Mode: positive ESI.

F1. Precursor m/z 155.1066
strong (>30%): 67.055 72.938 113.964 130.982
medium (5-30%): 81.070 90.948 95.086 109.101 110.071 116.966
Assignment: Ion formula probably C9H15O2+. This scan alone may not settle the call. Much of the strong signal is not assigned to this ion. Retention 1.2 min.

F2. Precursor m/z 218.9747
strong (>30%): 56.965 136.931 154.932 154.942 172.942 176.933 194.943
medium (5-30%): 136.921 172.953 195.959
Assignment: Likely inorganic or metal-containing ion. Retention 1.2 min.

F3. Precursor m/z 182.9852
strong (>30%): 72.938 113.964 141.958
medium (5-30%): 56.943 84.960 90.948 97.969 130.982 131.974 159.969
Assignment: Likely inorganic or metal-containing ion. Retention 1.2 min.

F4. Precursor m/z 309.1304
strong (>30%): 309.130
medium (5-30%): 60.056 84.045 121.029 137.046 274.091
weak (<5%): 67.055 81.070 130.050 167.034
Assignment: By mass alone: 130.050 C5H8NO3+, 84.045 C4H6NO+, 81.070 C6H9+, 67.055 C5H7+. Often a marker: 84.045 (glutamate or glutamine fragment); isomers are possible. No confident formula. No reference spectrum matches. Retention 1.2 min.

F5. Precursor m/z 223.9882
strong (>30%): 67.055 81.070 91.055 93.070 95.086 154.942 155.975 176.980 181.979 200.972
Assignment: Likely inorganic or metal-containing ion. This scan alone may not settle the call. Retention 1.2 min.

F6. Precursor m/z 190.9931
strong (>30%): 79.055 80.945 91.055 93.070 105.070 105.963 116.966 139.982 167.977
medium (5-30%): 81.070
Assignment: Likely inorganic or metal-containing ion. This scan alone may not settle the call. Retention 1.2 min.

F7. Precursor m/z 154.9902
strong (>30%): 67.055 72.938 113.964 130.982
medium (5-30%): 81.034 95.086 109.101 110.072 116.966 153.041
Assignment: Probably not a sample metabolite as such: iron adduct ion, FeC4H7N2O+. This scan alone may not settle the call. Retention 1.2 min.

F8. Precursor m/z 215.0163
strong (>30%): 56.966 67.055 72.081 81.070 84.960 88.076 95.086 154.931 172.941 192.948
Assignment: No confident formula. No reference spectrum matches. Retention 1.3 min.

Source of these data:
Source: Mus musculus
Instrument: Q Exactive
Method: C8 column, positive mode, Q Exactive
Material: heart slices
Extract: dichloromethane-methanol (3:1)
Data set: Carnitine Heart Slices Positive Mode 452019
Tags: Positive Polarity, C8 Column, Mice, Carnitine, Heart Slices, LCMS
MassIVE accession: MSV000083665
